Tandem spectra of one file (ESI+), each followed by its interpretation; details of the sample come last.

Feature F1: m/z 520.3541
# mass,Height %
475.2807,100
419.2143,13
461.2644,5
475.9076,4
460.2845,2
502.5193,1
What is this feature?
Tentative composition C30H51NO4P+. A better scan would help confirm this. Eluted at 1150 s.

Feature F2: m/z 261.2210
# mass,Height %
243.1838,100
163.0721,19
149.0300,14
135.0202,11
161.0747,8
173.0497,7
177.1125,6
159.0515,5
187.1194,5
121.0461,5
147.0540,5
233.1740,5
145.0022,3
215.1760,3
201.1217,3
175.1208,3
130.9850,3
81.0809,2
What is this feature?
Tentative composition C18H29O+. A better scan would help confirm this. Some main peaks are unassigned, so the spectrum may be mixed. Eluted at 1155 s.

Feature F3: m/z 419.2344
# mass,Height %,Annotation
307.1093,100,C16H20O4P+
363.1716,83,C20H28O4P+
128.9535,43,
251.0465,33,C12H12O4P+
163.0154,11,C5H8O4P+
123.0802,11,C8H11O+
157.1340,5,
125.0002,5,C2H6O4P+
140.1071,2,
288.1266,2,
109.1017,2,
293.0762,2,
174.8283,2,
401.3191,2,
221.1589,2,
95.8712,2,
94.0912,1,
What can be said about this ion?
Likely formula C24H35O4P ([M+H]+, ion C24H36O4P+). Eluted at 1155 s.
Chance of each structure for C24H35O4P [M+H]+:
  CC(C)(C)c1ccc(OP(=O)(O)Oc2ccccc2C(C)(C)C)c(C(C)(C)C)c1, p=8%
  CCCCOP(=O)(Oc1ccc(C(C)(C)C)cc1)Oc1ccc(C(C)(C)C)cc1 (in silico), p=3%
  CC(C)(C)c1cc(C(C)(C)C)c(OP(=O)(O)Oc2ccccc2)c(C(C)(C)C)c1 (in silico), p=3%
  none of these, p=86%

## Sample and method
Sample origin: Homo sapiens
Mass spectrometer: LTQ Orbitrap Velos
Preparation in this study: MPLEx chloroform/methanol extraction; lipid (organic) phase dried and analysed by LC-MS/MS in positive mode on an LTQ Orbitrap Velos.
Material: Calu-3 2B4 cells
Time: 7 hours
Treatment: MERS-CoV delta4b mutant infection
Method: lipidomics, positive mode
Dataset: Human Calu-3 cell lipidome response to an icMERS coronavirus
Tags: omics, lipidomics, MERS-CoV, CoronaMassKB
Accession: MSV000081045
